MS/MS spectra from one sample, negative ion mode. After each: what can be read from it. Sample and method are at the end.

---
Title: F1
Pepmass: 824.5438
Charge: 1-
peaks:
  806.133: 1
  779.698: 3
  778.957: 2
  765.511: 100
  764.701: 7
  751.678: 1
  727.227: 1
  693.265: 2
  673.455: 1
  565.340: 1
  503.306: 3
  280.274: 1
Tentatively the lipid PC 36:5 (C44H78NO8P, [M+HCOO]-). (p = 0.67). Eluted at 81.9 min. Energy setting: 35.
Assigned peaks: 765.511: C43H74O9P-

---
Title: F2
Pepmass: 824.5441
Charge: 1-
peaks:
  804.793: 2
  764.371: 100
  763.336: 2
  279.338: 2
Ion formula probably C45H79NO10P-. Some main peaks are unassigned, so the spectrum may be mixed. Eluted at 82.0 min. Energy setting: 35.

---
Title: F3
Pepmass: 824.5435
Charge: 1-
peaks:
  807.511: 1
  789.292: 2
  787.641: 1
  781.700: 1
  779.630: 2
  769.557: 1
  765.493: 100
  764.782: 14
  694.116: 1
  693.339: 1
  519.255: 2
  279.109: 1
Tentatively the lipid PE 38:5 (C43H76NO8P, [M+CH3COO]-). This scan alone may not settle the call. (p = 0.67). Eluted at 82.1 min. Energy setting: 35.
Assigned peaks: 765.493: C42H72NO9P-•

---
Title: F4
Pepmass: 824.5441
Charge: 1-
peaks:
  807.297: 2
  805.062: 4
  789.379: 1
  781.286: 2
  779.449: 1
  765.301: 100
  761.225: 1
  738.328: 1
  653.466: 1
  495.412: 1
Ion formula probably C45H79NO10P-. Some main peaks are unassigned, so the spectrum may be mixed. Eluted at 82.2 min. Energy setting: 35.

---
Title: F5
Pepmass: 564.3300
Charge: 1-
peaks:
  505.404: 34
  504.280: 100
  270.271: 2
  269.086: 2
Ion formula probably C27H51NO9P-. This scan alone may not settle the call. Some main peaks are unassigned, so the spectrum may be mixed. Eluted at 82.2 min. Energy setting: 35.

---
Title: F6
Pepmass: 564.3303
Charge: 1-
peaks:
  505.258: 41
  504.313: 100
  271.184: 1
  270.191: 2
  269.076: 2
The ion is C27H51NO9P-. This scan alone may not settle the call. Eluted at 82.3 min. Energy setting: 35.

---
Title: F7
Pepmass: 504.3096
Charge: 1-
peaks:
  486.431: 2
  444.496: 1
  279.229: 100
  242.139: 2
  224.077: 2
Ion formula probably C25H47NO7P-. This ion alone may not settle the call. Eluted at 82.4 min. Energy setting: 35.

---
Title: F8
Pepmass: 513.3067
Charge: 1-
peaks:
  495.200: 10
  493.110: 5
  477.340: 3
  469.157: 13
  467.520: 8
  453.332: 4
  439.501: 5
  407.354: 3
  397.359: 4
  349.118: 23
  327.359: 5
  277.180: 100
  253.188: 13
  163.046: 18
Ion formula probably C27H45O9-. Eluted at 82.5 min. Energy setting: 35.

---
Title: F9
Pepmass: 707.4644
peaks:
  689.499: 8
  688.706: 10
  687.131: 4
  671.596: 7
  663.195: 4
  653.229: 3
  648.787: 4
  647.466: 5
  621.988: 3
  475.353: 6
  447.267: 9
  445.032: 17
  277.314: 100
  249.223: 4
Ion formula probably C40H68O8P-. This scan alone may not settle the call. Some main peaks are unassigned, so the spectrum may be mixed. Eluted at 82.5 min. Energy setting: 35.

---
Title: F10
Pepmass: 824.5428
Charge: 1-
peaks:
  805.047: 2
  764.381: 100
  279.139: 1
Ion formula probably C45H79NO10P-. This scan alone may not settle the call. Some main peaks are unassigned, so the spectrum may be mixed. Eluted at 82.6 min. Energy setting: 35.

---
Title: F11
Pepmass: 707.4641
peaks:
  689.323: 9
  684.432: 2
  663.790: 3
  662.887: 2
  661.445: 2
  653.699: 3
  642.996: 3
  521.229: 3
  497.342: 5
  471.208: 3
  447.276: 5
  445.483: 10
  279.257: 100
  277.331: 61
Ion formula probably C40H68O8P-. This scan alone may not settle the call. Some main peaks are unassigned, so the spectrum may be mixed. Eluted at 82.6 min. Energy setting: 35.

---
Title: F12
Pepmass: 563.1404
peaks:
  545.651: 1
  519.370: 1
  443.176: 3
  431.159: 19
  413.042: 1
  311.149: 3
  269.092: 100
Candidate ion formulas, none certain: C18H33N2O14P2- (score 0.30, explains 89%). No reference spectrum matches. Eluted at 82.6 min. Energy setting: 35.

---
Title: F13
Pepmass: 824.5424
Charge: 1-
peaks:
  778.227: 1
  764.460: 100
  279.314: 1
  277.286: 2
Tentatively the lipid PE 38:5 (C43H76NO8P, [M+CH3COO]-). This scan alone may not settle the call. (p = 0.66). Eluted at 82.6 min. Energy setting: 35.
Assigned peaks: 764.460: C42H69O10P-•

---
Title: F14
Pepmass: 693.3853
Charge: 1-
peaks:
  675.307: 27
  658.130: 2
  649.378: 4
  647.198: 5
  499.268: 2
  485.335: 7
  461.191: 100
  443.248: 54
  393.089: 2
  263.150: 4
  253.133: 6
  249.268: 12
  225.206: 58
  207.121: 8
Ion formula probably C37H57O12-. This scan alone may not settle the call. Some main peaks are unassigned, so the spectrum may be mixed. Eluted at 82.7 min. Energy setting: 35.

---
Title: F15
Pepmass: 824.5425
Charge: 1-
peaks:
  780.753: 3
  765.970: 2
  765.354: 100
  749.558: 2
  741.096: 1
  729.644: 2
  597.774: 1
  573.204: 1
Ion formula probably C45H79NO10P-. This scan alone may not settle the call. Some main peaks are unassigned, so the spectrum may be mixed. Eluted at 82.7 min. Energy setting: 35.

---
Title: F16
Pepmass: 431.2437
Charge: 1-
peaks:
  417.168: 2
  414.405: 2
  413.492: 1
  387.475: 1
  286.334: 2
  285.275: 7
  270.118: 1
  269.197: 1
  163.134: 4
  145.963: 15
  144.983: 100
Ion formula probably C25H35O6-. Some main peaks are unassigned, so the spectrum may be mixed. Eluted at 82.7 min. Energy setting: 35.

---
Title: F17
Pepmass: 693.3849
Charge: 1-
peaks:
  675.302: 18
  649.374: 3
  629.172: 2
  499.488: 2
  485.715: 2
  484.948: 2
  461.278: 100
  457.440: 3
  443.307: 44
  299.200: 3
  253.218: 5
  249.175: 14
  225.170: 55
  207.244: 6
Ion formula probably C37H57O12-. This scan alone may not settle the call. Eluted at 82.8 min. Energy setting: 35.

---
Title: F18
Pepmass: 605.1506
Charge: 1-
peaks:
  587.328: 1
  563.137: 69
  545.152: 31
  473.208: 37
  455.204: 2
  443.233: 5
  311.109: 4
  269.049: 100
The ion is C28H29O15-. This scan alone may not settle the call. Eluted at 82.8 min. Energy setting: 35.

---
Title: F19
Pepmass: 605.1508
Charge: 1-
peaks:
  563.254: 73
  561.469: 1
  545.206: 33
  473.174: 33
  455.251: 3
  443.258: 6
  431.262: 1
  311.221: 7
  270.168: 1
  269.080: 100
The ion is C28H29O15-. This scan alone may not settle the call. Some main peaks are unassigned, so the spectrum may be mixed. Eluted at 82.8 min. Energy setting: 35.

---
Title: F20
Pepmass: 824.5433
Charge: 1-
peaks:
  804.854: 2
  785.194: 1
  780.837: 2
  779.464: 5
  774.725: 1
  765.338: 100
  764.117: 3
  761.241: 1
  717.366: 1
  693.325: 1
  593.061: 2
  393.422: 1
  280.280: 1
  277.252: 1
Ion formula probably C45H79NO10P-. This scan alone may not settle the call. Some main peaks are unassigned, so the spectrum may be mixed. Eluted at 82.9 min. Energy setting: 35.

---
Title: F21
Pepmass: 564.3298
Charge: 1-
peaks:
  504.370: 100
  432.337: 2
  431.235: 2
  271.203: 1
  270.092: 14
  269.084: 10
The ion is C27H51NO9P-. This scan alone may not settle the call. Some main peaks are unassigned, so the spectrum may be mixed. Eluted at 82.9 min. Energy setting: 35.

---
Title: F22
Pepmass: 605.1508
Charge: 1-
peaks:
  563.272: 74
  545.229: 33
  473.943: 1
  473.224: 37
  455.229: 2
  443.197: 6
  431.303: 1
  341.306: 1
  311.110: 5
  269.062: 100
The ion is C28H29O15-. This scan alone may not settle the call. Some main peaks are unassigned, so the spectrum may be mixed. Eluted at 82.9 min. Energy setting: 35.

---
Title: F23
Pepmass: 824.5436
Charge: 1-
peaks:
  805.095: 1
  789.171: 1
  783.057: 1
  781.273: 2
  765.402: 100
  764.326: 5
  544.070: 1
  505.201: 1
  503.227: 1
Ion formula probably C45H79NO10P-. Some main peaks are unassigned, so the spectrum may be mixed. Eluted at 82.9 min. Energy setting: 35.

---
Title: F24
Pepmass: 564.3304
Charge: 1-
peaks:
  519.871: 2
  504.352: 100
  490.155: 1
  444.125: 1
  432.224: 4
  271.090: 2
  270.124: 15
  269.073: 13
Candidate ion formulas, none certain: C27H51NO9P- (score 0.86, explains 85%). Top candidate: [M-H]- of C27H52NO9P. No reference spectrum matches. Eluted at 82.9 min. Energy setting: 35.

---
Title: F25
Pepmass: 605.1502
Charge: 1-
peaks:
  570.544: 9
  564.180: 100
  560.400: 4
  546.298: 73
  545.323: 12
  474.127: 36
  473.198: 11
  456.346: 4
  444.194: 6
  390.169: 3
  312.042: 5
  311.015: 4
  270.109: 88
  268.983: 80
Ion formula probably C28H29O15-. This scan alone may not settle the call. Some main peaks are unassigned, so the spectrum may be mixed. Eluted at 83.1 min. Energy setting: 35.

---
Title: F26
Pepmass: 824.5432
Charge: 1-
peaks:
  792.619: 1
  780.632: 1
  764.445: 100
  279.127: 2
Ion formula probably C45H79NO10P-. This scan alone may not settle the call. Some main peaks are unassigned, so the spectrum may be mixed. Eluted at 83.2 min. Energy setting: 35.

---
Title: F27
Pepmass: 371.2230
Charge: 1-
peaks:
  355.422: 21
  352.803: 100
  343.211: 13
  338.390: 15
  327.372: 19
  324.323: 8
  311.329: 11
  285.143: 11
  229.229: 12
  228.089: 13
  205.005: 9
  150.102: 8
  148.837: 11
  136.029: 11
Ion formula probably C23H31O4-. This scan alone may not settle the call. Some main peaks are unassigned, so the spectrum may be mixed. Eluted at 83.2 min. Energy setting: 35.

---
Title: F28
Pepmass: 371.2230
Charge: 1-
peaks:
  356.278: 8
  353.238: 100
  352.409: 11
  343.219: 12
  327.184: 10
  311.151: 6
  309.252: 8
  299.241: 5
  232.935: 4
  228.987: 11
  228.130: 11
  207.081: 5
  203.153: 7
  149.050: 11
Ion formula probably C23H31O4-. This scan alone may not settle the call. Some main peaks are unassigned, so the spectrum may be mixed. Eluted at 83.2 min. Energy setting: 35.

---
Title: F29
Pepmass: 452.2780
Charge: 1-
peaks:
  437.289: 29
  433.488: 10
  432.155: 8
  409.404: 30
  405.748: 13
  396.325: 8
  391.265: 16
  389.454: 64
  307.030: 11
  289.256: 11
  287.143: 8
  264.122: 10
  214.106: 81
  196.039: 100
Ion formula probably C21H43NO7P-. Eluted at 83.2 min. Energy setting: 35.

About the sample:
Listed for the study as a whole: Petroselinum crispum, blank sample
Acquired on: LTQ-FT (Thermo Fisher Scientific)
Run details: organism: Petroselinum crispum; treatment: greenhouse grown; cultivar: Paramount; tissue: shoot
Title: LC-MS analysis of parsley
Accession: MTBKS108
